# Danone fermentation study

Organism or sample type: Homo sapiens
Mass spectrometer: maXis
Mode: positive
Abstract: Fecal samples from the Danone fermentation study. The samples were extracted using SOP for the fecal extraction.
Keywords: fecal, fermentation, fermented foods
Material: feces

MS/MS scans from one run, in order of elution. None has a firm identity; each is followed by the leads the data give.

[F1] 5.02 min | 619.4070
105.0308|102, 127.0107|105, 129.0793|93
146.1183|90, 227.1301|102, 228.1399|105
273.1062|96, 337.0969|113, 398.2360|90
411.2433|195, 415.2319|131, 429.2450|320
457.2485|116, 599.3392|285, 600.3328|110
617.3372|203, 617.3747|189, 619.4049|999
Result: Small ions: 146.1183 C7H16NO2+.

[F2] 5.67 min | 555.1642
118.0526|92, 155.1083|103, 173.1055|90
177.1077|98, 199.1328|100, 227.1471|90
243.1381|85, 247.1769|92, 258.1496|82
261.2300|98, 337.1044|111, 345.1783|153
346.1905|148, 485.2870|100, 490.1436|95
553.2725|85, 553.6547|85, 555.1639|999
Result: Ion formula probably C27H32KO10+. Another ion of the same compound would help confirm this.

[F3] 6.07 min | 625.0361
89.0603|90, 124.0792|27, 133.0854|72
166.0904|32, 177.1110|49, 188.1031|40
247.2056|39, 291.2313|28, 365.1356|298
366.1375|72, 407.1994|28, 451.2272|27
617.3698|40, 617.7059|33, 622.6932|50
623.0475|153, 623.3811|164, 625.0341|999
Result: Small ions: 89.0603 C4H9O2+. Commonly read as 89.0603 (polyethylene glycol unit), though other structures fit.

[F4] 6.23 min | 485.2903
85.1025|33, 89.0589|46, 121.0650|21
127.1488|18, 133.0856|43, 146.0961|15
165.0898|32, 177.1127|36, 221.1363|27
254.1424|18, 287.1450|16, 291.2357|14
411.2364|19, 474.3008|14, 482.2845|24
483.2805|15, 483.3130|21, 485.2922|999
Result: Small ions: 146.0961 C10H12N+, 127.1488 C9H19+, 121.0650 C8H9O+, 89.0589 C4H9O2+. Commonly read as 89.0589 (polyethylene glycol unit), though other structures fit.

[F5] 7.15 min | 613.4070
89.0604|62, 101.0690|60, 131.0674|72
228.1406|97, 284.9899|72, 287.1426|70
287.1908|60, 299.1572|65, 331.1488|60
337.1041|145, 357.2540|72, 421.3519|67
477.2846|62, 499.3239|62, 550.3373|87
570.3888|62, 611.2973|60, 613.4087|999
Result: Composition C35H58NaO7+; not identified further. Another ion of the same compound would help confirm this.

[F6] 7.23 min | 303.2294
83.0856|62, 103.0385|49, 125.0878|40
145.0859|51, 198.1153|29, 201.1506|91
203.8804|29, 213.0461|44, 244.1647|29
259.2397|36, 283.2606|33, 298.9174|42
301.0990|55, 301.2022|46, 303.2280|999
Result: Ion formula probably C18H32NaO2+. A better scan would help confirm this.

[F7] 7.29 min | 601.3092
166.9174|21, 177.0240|27, 259.0331|55 C8H13NaO6P+
260.0255|24, 315.0971|258, 425.1690|20 C19H31NaO7P+
471.1763|43 C20H33NaO9P+, 472.1757|28, 499.2610|50 C20H45NaO10P+
501.2632|36 C25H42O8P+, 527.2332|88, 528.2452|36 C24H42NaO9P+•
545.2593|48, 553.3160|19 C26H50O10P+ (C2HNa lost), 597.8558|20
598.4504|33, 599.3928|29, 601.3115|999 C28H51NaO10P+ (precursor)
Result: Ion C28H51NaO10P+, likely [M+Na]+ of C28H51O10P; structure open. A better scan would help confirm this. (p = 0.77)

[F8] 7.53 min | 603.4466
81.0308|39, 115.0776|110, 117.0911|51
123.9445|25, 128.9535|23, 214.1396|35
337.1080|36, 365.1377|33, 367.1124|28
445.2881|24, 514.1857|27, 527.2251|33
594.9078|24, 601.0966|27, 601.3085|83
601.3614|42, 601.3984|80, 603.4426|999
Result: Small ions: 117.0911 C6H13O2+.
